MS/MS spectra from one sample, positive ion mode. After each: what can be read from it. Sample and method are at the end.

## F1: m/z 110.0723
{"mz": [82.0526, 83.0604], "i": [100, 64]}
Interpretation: Tentative composition C5H8N3+. Confidence 0.69. It comes off at 13.8 min. CE 20.
Peaks:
83.0604: C4H7N2+ (loss of HCN)

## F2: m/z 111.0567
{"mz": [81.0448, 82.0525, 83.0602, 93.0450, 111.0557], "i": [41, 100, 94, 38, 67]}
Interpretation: Ion C5H7N2O+, likely [M+H]+ of C5H6N2O; structure open. Confidence 0.88. It comes off at 12.7 min. CE 20.
Peaks:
111.0557: C5H7N2O+ precursor
93.0450: C5H5N2+ (loss of H2O)
83.0602: C4H7N2+ (loss of CO)
81.0448: C4H5N2+ (loss of CH2O)
Ranked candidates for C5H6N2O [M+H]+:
48% Imidazole-4-acetaldehyde, O=CCc1c[nH]cn1
52% not listed

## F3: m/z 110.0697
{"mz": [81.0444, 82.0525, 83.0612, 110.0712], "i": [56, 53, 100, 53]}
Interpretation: Ion C5H8N3+, likely [M+H]+ of C5H7N3; structure open. Confidence 0.87. It comes off at 13.8 min. CE 20.
Peaks:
110.0712: C5H8N3+ precursor
83.0612: C4H7N2+ (loss of HCN)
81.0444: C4H5N2+ (loss of CH3N)

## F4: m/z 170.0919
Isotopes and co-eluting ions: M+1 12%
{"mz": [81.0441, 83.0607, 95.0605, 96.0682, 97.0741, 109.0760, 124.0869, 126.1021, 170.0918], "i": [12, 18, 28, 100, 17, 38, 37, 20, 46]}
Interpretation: Ion C7H12N3O2+, likely [M+H]+ of C7H11N3O2; structure open. Confidence 0.90. It comes off at 13.0 min. CE 20.
Peaks:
170.0918: C7H12N3O2+ precursor
126.1021: C6H12N3+ (loss of CO2)
124.0869: C6H10N3+ (loss of CH2O2)
109.0760: C6H9N2+ (loss of CH3NO2)
95.0605: C5H7N2+ (loss of C2H5NO2)
83.0607: C4H7N2+ (loss of C3H5NO2)
81.0441: C4H5N2+ (loss of C3H7NO2)
Ranked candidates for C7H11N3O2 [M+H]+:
30% 1-Methyl-L-histidine, Cn1cnc(CC(N)C(=O)O)c1
12% 3-methylhistidine, Cn1cncc1CC(N)C(=O)O
58% not listed

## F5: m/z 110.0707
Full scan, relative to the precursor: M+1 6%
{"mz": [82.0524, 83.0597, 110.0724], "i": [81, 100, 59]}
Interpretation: Ion C5H8N3+, likely [M+H]+ of C5H7N3; structure open. This scan alone may not settle the call. Confidence 0.91. It comes off at 13.0 min. CE 20.
Peaks:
110.0724: C5H8N3+ precursor
83.0597: C4H7N2+ (loss of HCN)

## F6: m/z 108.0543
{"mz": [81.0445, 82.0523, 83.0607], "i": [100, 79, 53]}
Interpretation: Ion formula C5H6N3+; adduct and structure open. Confidence 0.99. It comes off at 13.3 min. CE 20.
Peaks:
81.0445: C4H5N2+ (loss of HCN)

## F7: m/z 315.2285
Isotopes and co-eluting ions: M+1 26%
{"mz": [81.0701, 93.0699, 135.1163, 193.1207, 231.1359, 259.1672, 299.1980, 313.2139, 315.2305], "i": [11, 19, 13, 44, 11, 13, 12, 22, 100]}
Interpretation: Ion C21H31O2+, likely [M+H]+ of C21H30O2; structure open. Confidence 0.96. It comes off at 12.8 min. CE 20.
Peaks:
315.2305: C21H31O2+ precursor
299.1980: C20H27O2+ (loss of CH4)
259.1672: C17H23O2+ (loss of C4H8)
231.1359: C15H19O2+ (loss of C6H12)
193.1207: C12H17O2+ (loss of C9H14)
135.1163: C10H15+ (loss of C11H16O2)
93.0699: C7H9+
81.0701: C6H9+
Ranked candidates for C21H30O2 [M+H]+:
30% delta9-Tetrahydrocannabinol, CCCCCc1cc(O)c2c(c1)OC(C)(C)C1CCC(C)=CC21
23% Cannabidiol, C=C(C)C1CCC(C)=CC1c1c(O)cc(CCCCC)cc1O
7% Abnormal cannabidiol, C=C(C)C1CCC(C)=CC1c1c(O)cc(O)cc1CCCCC
4% CCCCCc1cc(O)c2c(c1)OC1(C)CC=C(C(C)C)C2C1
3% CCCCCc1cc(O)cc2c1C1C=C(C)CCC1C(C)(C)O2
33% not listed

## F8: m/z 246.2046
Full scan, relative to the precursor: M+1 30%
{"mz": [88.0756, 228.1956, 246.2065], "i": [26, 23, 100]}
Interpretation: Ion formula C13H28NO3+; adduct and structure open. This scan alone may not settle the call. Confidence 0.93. It comes off at 12.6 min. CE 20.
Peaks:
246.2065: C13H28NO3+ precursor
228.1956: C13H26NO2+ (loss of H2O)
88.0756: C4H10NO+ (loss of C9H18O2)
Ranked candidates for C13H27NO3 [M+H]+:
10% N,N-bis(2-hydroxyethyl)nonanamide, CCCCCCCCC(=O)N(CCO)CCO
90% not listed

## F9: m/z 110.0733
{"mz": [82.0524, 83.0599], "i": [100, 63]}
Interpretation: Tentative composition C5H8N3+. Confidence 0.69. It comes off at 13.7 min. CE 20.
Peaks:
83.0599: C4H7N2+ (loss of HCN)

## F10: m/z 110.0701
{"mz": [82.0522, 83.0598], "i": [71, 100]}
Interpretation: Ion C5H8N3+, likely [M+H]+ of C5H7N3; structure open. This scan alone may not settle the call. Confidence 0.91. It comes off at 11.9 min. CE 20.
Peaks:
83.0598: C4H7N2+ (loss of HCN)

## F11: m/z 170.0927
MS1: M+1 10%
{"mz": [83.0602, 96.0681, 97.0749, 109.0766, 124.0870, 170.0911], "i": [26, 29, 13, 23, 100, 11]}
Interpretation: [M+H]+ of C7H11N3O2, probably 1-Methyl-L-histidine, Cn1cnc(CC(N)C(=O)O)c1. Confidence 0.73. It comes off at 11.6 min. CE 20.
Peaks:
170.0911: C7H12N3O2+ precursor
124.0870: C6H10N3+ (loss of CH2O2)
109.0766: C6H9N2+ (loss of CH3NO2)
97.0749: C5H9N2+ from *Cc1cn(C)cn1
83.0602: C4H7N2+ from *c1cn(C)cn1
Ranked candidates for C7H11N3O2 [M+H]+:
73% 1-Methyl-L-histidine, Cn1cnc(CC(N)C(=O)O)c1
4% 3-methylhistidine, Cn1cncc1CC(N)C(=O)O
3% 2-amino-3-(2-methyl-1H-imidazol-5-yl)propanoic acid, Cc1ncc(CC(N)C(=O)O)[nH]1
20% not listed

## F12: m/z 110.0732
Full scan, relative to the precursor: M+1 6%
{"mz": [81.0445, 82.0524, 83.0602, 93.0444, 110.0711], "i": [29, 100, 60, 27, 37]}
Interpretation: Ion C5H8N3+, likely [M+H]+ of C5H7N3; structure open. Confidence 0.85. It comes off at 12.6 min. CE 20.
Peaks:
110.0711: C5H8N3+ precursor
93.0444: C5H5N2+ (loss of NH3)
83.0602: C4H7N2+ (loss of HCN)
81.0445: C4H5N2+ (loss of CH3N)

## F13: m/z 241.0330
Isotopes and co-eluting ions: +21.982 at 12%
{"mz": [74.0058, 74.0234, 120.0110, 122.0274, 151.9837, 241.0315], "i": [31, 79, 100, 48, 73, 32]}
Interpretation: [M+H]+ of C6H12N2O4S2, probably Cystine, NC(CSSCC(N)C(=O)O)C(=O)O. Likely class: Carboxylic acids and derivatives. This scan alone may not settle the call. Confidence 0.81. It comes off at 12.1 min. CE 20.
Peaks:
241.0315: C6H13N2O4S2+ precursor
151.9837: C3H6NO2S2+ (loss of C3H7NO2)
122.0274: C3H8NO2S+ (loss of C3H5NO2S)
120.0110: C3H6NO2S+ (loss of C3H7NO2S)
74.0234: C2H4NO2+ (loss of C4H9NO2S2)
74.0058: C2H4NS+ (loss of C4H9NO4S)
Ranked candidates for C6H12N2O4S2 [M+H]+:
81% Cystine, NC(CSSCC(N)C(=O)O)C(=O)O
19% not listed

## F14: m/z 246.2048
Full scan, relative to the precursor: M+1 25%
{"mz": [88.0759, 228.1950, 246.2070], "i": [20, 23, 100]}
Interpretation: Ion formula C13H28NO3+; adduct and structure open. Confidence 0.95. It comes off at 11.5 min. CE 20.
Peaks:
246.2070: C13H28NO3+ precursor
228.1950: C13H26NO2+ (loss of H2O)
88.0759: C4H10NO+ (loss of C9H18O2)
Ranked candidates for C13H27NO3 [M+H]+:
12% N,N-bis(2-hydroxyethyl)nonanamide, CCCCCCCCC(=O)N(CCO)CCO
88% not listed

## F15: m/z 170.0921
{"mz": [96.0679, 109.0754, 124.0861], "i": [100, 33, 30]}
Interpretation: Tentatively 3-methylhistidine, Cn1cncc1CC(N)C(=O)O (C7H11N3O2, [M+H]+). This scan alone may not settle the call. Confidence 0.55. It comes off at 13.6 min. CE 20.
Peaks:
124.0861: C6H10N3+ (loss of CH2O2)
109.0754: C6H9N2+ (loss of CH3NO2)
Ranked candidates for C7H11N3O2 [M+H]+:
55% 3-methylhistidine, Cn1cncc1CC(N)C(=O)O
17% 1-Methyl-L-histidine, Cn1cnc(CC(N)C(=O)O)c1
28% not listed

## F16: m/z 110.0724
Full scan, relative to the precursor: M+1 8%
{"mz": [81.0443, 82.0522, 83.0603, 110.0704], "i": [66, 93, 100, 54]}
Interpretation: Ion C5H8N3+, likely [M+H]+ of C5H7N3; structure open. Confidence 0.85. It comes off at 13.6 min. CE 20.
Peaks:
110.0704: C5H8N3+ precursor
83.0603: C4H7N2+ (loss of HCN)
81.0443: C4H5N2+ (loss of CH3N)

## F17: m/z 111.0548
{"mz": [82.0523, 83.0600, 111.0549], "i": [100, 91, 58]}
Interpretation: [M+H]+ of C5H6N2O, probably Imidazole-4-acetaldehyde, O=CCc1c[nH]cn1. Confidence 0.82. It comes off at 13.4 min. CE 20.
Peaks:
111.0549: C5H7N2O+ precursor
83.0600: C4H7N2+ (loss of CO)
Ranked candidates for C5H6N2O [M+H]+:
82% Imidazole-4-acetaldehyde, O=CCc1c[nH]cn1
18% not listed

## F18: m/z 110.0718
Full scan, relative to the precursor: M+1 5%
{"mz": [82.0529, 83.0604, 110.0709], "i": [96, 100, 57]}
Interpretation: Ion C5H8N3+, likely [M+H]+ of C5H7N3; structure open. This scan alone may not settle the call. Confidence 0.91. It comes off at 13.2 min. CE 20.
Peaks:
110.0709: C5H8N3+ precursor
83.0604: C4H7N2+ (loss of HCN)

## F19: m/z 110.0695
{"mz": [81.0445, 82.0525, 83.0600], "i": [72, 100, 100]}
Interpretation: Ion C5H8N3+, likely [M+H]+ of C5H7N3; structure open. Confidence 0.87. It comes off at 14.0 min. CE 20.
Peaks:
83.0600: C4H7N2+ (loss of HCN)
81.0445: C4H5N2+ (loss of CH3N)

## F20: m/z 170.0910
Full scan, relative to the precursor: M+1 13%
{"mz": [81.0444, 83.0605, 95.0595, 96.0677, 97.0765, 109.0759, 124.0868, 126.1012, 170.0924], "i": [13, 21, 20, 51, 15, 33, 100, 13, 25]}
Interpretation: [M+H]+ of C7H11N3O2, probably 1-Methyl-L-histidine, Cn1cnc(CC(N)C(=O)O)c1. Confidence 0.87. It comes off at 12.1 min. CE 20.
Peaks:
170.0924: C7H12N3O2+ precursor
126.1012: C6H12N3+ (loss of CO2)
124.0868: C6H10N3+ (loss of CH2O2)
109.0759: C6H9N2+ (loss of CH3NO2)
97.0765: C5H9N2+ from *Cc1cn(C)cn1
95.0595: C5H7N2+ from *Cc1cn(C)cn1
83.0605: C4H7N2+ from *c1cn(C)cn1
81.0444: C4H5N2+ from *c1cn(C)cn1
Ranked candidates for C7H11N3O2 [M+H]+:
87% 1-Methyl-L-histidine, Cn1cnc(CC(N)C(=O)O)c1
13% not listed

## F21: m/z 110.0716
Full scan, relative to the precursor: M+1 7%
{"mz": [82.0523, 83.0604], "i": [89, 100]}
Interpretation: Ion C5H8N3+, likely [M+H]+ of C5H7N3; structure open. This scan alone may not settle the call. Confidence 0.79. It comes off at 11.8 min. CE 20.
Peaks:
83.0604: C4H7N2+ (loss of HCN)

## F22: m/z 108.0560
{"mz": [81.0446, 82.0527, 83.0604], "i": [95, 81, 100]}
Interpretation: Ion formula C5H6N3+; adduct and structure open. This scan alone may not settle the call. Confidence 0.97. It comes off at 12.3 min. CE 20.
Peaks:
81.0446: C4H5N2+ (loss of HCN)

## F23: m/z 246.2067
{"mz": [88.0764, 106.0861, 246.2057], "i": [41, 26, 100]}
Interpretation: Ion formula C13H28NO3+; adduct and structure open. This scan alone may not settle the call. Confidence 0.96. It comes off at 12.3 min. CE 20.
Peaks:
246.2057: C13H28NO3+ precursor
106.0861: C4H12NO2+ (loss of C9H16O)
88.0764: C4H10NO+ (loss of C9H18O2)

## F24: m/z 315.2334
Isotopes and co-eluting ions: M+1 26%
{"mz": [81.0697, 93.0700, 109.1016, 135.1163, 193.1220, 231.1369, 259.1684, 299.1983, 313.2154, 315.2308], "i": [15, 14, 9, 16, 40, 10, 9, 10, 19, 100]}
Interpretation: Tentatively Cannabidiol, C=C(C)C1CCC(C)=CC1c1c(O)cc(CCCCC)cc1O or a related isomer (C21H30O2, [M+H]+). This scan alone may not settle the call. Confidence 0.55. It comes off at 12.8 min. CE 20.
Peaks:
315.2308: C21H31O2+ precursor
299.1983: C20H27O2+ (loss of CH4)
259.1684: C17H23O2+ (loss of C4H8)
231.1369: C15H19O2+ (loss of C6H12)
193.1220: C12H17O2+ (loss of C9H14)
135.1163: C10H15+ (loss of C11H16O2)
109.1016: C8H13+
93.0700: C7H9+
81.0697: C6H9+
Ranked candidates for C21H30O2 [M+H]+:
15% delta-8-tetrahydrocannabinol, CCCCCc1cc(O)c2c(c1)OC(C)(C)C1CC=C(C)CC21
15% Cannabidiol, C=C(C)C1CCC(C)=CC1c1c(O)cc(CCCCC)cc1O
4% Abnormal cannabidiol, C=C(C)C1CCC(C)=CC1c1c(O)cc(O)cc1CCCCC
66% not listed

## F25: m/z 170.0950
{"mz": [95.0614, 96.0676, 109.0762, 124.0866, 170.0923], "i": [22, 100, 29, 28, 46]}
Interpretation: Ion C7H12N3O2+, likely [M+H]+ of C7H11N3O2; structure open. Confidence 0.81. It comes off at 13.3 min. CE 20.
Peaks:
170.0923: C7H12N3O2+ precursor
124.0866: C6H10N3+ (loss of CH2O2)
109.0762: C6H9N2+ (loss of CH3NO2)
95.0614: C5H7N2+ (loss of C2H5NO2)
Ranked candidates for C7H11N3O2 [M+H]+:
18% 3-methylhistidine, Cn1cncc1CC(N)C(=O)O
16% 1-Methyl-L-histidine, Cn1cnc(CC(N)C(=O)O)c1
5% Ipronidazole, CC(C)c1ncc([N+](=O)[O-])n1C
61% not listed

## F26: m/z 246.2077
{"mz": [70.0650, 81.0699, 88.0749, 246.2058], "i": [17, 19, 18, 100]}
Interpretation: Ion C13H28NO3+, likely [M+H]+ of C13H27NO3; structure open. Confidence 0.73. It comes off at 13.7 min. CE 20.
Peaks:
246.2058: C13H28NO3+ precursor
88.0749: C4H10NO+ (loss of C9H18O2)
81.0699: C6H9+ (loss of C7H19NO3)
70.0650: C4H8N+ (loss of C9H20O3)

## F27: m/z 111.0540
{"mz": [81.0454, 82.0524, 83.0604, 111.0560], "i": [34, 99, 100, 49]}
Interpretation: Ion C5H7N2O+, likely [M+H]+ of C5H6N2O; structure open. Confidence 0.88. It comes off at 12.3 min. CE 20.
Peaks:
111.0560: C5H7N2O+ precursor
83.0604: C4H7N2+ (loss of CO)
81.0454: C4H5N2+ (loss of CH2O)
Ranked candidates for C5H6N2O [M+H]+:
35% Imidazole-4-acetaldehyde, O=CCc1c[nH]cn1
65% not listed

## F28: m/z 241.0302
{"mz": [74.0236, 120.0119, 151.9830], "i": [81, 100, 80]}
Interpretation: Cystine, NC(CSSCC(N)C(=O)O)C(=O)O; C6H12N2O4S2, [M+H]+. No standard was run. Confidence 0.93. It comes off at 11.9 min. CE 20.
Peaks:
151.9830: C3H6NO2S2+ (loss of C3H7NO2)
120.0119: C3H6NO2S+ (loss of C3H7NO2S)
74.0236: C2H4NO2+ (loss of C4H9NO2S2)
Ranked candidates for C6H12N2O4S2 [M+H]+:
93% Cystine, NC(CSSCC(N)C(=O)O)C(=O)O
7% not listed

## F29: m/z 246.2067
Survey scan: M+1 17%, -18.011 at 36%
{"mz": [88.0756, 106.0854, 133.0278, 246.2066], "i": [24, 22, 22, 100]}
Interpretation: Tentative composition C13H28NO3+. This scan alone may not settle the call. Confidence 0.88. It comes off at 12.9 min. CE 20.
Peaks:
246.2066: C13H28NO3+ precursor
106.0854: C4H12NO2+ (loss of C9H16O)
88.0756: C4H10NO+ (loss of C9H18O2)

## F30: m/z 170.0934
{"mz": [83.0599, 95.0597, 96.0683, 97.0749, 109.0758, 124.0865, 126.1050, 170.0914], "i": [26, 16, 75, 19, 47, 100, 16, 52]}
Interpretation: Tentatively 3-methylhistidine, Cn1cncc1CC(N)C(=O)O (C7H11N3O2, [M+H]+). Confidence 0.59. It comes off at 12.3 min. CE 20.
Peaks:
170.0914: C7H12N3O2+ precursor
124.0865: C6H10N3+ (loss of CH2O2)
109.0758: C6H9N2+ (loss of CH3NO2)
97.0749: C5H9N2+ (loss of C2H3NO2)
95.0597: C5H7N2+ (loss of C2H5NO2)
83.0599: C4H7N2+ (loss of C3H5NO2)
Ranked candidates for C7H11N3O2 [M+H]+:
59% 3-methylhistidine, Cn1cncc1CC(N)C(=O)O
19% 1-Methyl-L-histidine, Cn1cnc(CC(N)C(=O)O)c1
22% not listed

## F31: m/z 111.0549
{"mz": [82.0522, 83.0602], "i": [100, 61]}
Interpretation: [M+H]+ of C5H6N2O, probably Imidazole-4-acetaldehyde, O=CCc1c[nH]cn1. Confidence 0.82. It comes off at 11.9 min. CE 20.
Peaks:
83.0602: C4H7N2+ (loss of CO)
Ranked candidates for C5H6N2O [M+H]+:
82% Imidazole-4-acetaldehyde, O=CCc1c[nH]cn1
18% not listed

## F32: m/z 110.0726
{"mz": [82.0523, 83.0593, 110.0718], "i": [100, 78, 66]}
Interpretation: Tentative composition C5H8N3+. Confidence 0.69. It comes off at 13.6 min. CE 20.
Peaks:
110.0718: C5H8N3+ precursor
83.0593: C4H7N2+ (loss of HCN)

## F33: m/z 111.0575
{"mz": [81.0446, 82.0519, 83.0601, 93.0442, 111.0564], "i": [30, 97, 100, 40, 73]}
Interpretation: Ion C5H7N2O+, likely [M+H]+ of C5H6N2O; structure open. Likely class: Azoles. Confidence 0.88. It comes off at 13.1 min. CE 20.
Peaks:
111.0564: C5H7N2O+ precursor
93.0442: C5H5N2+ (loss of H2O)
83.0601: C4H7N2+ (loss of CO)
81.0446: C4H5N2+ (loss of CH2O)
Ranked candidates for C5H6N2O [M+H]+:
30% Imidazole-4-acetaldehyde, O=CCc1c[nH]cn1
70% not listed

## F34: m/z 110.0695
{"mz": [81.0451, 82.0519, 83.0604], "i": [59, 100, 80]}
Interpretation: Ion C5H8N3+, likely [M+H]+ of C5H7N3; structure open. Confidence 0.87. It comes off at 13.5 min. CE 20.
Peaks:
83.0604: C4H7N2+ (loss of HCN)
81.0451: C4H5N2+ (loss of CH3N)

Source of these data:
Source: Homo sapiens
Acquired on: Bruker Impact II QqTOF
Material: serum
Clinical group: compensated NAFLD-related cirrhosis
Method: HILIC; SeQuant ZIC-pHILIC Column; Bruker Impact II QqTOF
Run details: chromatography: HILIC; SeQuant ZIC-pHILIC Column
Project: Cirrhosis-related metabolomics study
Repository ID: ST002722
